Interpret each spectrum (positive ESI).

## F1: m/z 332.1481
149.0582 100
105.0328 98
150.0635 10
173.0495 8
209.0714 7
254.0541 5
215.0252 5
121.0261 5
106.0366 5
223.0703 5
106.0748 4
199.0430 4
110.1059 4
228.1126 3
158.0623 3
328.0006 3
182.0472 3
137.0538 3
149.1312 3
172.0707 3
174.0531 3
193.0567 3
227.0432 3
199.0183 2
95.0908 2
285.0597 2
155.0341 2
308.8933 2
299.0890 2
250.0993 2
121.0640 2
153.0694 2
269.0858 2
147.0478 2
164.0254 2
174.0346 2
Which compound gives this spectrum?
The ion is C18H22NO5+. This scan alone may not settle the call. Elutes at 4.3 min.

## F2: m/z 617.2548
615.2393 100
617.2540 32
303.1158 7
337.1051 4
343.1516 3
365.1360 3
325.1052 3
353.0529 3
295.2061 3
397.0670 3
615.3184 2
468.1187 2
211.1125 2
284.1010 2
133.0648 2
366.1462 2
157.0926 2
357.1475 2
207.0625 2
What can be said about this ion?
Ion formula probably C30H42NaO12+. This scan alone may not settle the call. Elutes at 4.4 min.

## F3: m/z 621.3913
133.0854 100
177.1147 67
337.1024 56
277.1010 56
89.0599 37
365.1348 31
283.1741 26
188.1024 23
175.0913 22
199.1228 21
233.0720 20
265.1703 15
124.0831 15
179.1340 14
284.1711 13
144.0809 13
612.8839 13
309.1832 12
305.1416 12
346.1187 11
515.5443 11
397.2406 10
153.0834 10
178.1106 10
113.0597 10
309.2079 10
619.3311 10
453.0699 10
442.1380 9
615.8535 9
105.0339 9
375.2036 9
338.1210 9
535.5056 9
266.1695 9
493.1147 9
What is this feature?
Low-mass fragments fit 144.0809 C10H10N+, 113.0597 C6H9O2+, 89.0599 C4H9O2+. Often a marker: 89.0599 (polyethylene glycol unit); isomers are possible. Elutes at 4.2 min.

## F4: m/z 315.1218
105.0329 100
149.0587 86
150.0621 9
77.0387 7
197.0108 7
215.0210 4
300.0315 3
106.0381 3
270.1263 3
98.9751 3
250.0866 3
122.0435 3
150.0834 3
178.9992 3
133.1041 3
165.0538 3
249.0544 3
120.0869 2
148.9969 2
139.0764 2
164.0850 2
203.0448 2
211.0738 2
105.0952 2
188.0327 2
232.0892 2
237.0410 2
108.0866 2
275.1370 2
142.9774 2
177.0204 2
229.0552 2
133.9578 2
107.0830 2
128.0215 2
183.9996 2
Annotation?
[M+H]+ of C18H18O5; probably Diethylene glycol dibenzoate, O=C(OCCOCCOC(=O)c1ccccc1)c1ccccc1 or a near isomer. Confidence 0.82. Elutes at 4.5 min.
Chance of each structure for C18H18O5 [M+H]+: 0.47 Diethylene glycol dibenzoate, O=C(OCCOCCOC(=O)c1ccccc1)c1ccccc1; 0.53 other

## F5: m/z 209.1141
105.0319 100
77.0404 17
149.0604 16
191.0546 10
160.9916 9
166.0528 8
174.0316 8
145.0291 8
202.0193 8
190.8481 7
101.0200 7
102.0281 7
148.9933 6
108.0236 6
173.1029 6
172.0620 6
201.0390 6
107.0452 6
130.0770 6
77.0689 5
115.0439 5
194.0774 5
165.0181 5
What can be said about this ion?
The ion is C10H18NaO3+. This scan alone may not settle the call. Elutes at 4.4 min.

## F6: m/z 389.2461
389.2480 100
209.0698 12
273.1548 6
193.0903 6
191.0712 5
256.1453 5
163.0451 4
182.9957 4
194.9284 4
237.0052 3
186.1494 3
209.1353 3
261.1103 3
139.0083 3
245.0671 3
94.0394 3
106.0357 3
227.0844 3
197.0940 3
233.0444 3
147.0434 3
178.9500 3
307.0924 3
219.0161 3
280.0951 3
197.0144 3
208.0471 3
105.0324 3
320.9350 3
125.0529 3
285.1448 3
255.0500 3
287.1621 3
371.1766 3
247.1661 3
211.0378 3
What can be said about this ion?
Low-mass fragments fit 94.0394 C4H4N3+. Elutes at 4.3 min.

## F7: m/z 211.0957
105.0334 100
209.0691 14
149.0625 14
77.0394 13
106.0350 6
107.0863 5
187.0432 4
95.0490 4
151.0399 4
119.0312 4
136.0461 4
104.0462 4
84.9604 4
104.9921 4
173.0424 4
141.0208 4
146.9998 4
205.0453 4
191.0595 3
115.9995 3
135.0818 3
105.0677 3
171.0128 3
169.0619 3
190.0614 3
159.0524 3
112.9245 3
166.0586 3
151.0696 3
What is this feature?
C11H15O4+; most likely C11H14O4 as [M+H]+. No structure assigned. This scan alone may not settle the call. Confidence 0.87. Elutes at 4.3 min.
Chance of each structure for C11H14O4 [M+H]+: 0.31 2-(2-Hydroxyethoxy)ethyl benzoate, O=C(OCCOCCO)c1ccccc1; 0.69 other

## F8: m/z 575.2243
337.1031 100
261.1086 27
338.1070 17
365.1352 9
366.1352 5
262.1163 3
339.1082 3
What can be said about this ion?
Ion formula probably C31H36NaO9+. Confidence 0.60. Elutes at 4.8 min.

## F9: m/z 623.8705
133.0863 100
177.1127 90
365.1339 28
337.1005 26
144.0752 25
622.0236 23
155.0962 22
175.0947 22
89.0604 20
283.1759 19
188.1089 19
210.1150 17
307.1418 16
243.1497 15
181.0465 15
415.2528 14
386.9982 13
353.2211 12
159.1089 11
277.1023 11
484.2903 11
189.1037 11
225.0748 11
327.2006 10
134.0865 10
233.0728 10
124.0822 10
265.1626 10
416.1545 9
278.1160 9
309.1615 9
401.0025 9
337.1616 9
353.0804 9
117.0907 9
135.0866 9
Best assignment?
Low-mass fragments fit 133.0863 C6H13O3+, 117.0907 C6H13O2+. Often a marker: 133.0863 (polyethylene glycol unit); isomers are possible. Elutes at 4.2 min.

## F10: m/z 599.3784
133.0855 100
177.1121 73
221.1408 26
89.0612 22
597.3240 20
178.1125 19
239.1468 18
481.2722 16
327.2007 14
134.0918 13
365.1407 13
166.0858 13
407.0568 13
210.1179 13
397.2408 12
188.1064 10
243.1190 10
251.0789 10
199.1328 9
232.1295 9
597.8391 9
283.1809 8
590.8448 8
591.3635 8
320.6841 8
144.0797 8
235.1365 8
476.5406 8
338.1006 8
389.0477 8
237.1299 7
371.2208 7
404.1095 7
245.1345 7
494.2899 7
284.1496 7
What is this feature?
Ion formula probably C32H55O10+. This scan alone may not settle the call. Confidence 0.79. Elutes at 4.2 min.

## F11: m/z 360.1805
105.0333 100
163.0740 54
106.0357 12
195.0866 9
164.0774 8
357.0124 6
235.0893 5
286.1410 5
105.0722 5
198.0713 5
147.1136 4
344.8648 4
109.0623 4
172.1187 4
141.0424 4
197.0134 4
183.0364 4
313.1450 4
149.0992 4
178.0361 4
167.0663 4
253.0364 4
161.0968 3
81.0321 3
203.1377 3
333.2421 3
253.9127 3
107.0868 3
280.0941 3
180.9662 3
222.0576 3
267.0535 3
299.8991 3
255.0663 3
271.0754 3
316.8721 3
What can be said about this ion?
The ion is C20H26NO5+. This scan alone may not settle the call. Confidence 0.96. Elutes at 4.5 min.

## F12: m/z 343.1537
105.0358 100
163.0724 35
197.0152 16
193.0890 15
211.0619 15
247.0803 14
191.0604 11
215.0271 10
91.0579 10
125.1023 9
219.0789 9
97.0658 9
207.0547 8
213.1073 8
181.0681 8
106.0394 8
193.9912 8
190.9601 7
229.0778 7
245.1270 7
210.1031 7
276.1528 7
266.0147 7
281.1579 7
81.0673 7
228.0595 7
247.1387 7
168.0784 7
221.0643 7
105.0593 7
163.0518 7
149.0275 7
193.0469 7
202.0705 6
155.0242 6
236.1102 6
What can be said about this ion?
Ion formula probably C20H23O5+. Much of the strong signal is not assigned to this ion. Elutes at 4.3 min.

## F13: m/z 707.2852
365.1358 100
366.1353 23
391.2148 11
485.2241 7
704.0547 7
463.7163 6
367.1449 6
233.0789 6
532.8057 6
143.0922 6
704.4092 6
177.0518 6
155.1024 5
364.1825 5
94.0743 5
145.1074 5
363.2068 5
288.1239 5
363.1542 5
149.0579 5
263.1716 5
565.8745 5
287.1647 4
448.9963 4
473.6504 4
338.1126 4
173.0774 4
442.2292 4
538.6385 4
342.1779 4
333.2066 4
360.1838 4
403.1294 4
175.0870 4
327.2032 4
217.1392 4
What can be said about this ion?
Low-mass fragments fit 145.1074 C5H13N4O+, 143.0922 C5H11N4O+. Elutes at 4.6 min.

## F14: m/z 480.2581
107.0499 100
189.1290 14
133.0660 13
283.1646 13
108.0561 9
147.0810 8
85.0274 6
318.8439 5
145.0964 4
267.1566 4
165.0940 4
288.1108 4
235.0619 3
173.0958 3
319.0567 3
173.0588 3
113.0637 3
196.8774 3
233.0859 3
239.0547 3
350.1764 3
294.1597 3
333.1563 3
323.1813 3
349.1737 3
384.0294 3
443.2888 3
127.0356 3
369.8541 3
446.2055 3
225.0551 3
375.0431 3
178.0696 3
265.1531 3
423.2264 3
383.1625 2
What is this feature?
The ion is C25H38NO8+. This scan alone may not settle the call. Elutes at 4.5 min.

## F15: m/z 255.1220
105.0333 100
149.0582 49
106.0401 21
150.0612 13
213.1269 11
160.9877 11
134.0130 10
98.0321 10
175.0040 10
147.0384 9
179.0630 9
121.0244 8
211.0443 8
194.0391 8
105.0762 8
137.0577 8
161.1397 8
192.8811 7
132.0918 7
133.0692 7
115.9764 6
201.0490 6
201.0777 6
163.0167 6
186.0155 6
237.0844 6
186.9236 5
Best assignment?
Tentatively 2-[2-(2-hydroxyethoxy)ethoxy]ethyl benzoate, O=C(OCCOCCOCCO)c1ccccc1 (C13H18O5, [M+H]+). Confidence 0.51. Elutes at 4.2 min.
Chance of each structure for C13H18O5 [M+H]+: 0.51 2-[2-(2-hydroxyethoxy)ethoxy]ethyl benzoate, O=C(OCCOCCOCCO)c1ccccc1; 0.49 other

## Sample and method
Species: Homo sapiens
Instrument: maXis
Study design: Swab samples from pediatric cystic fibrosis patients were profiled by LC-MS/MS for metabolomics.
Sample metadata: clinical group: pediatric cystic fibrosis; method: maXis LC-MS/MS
Data set: Pediatric CF samples
Keywords: Cystic fibrosis, pediatric
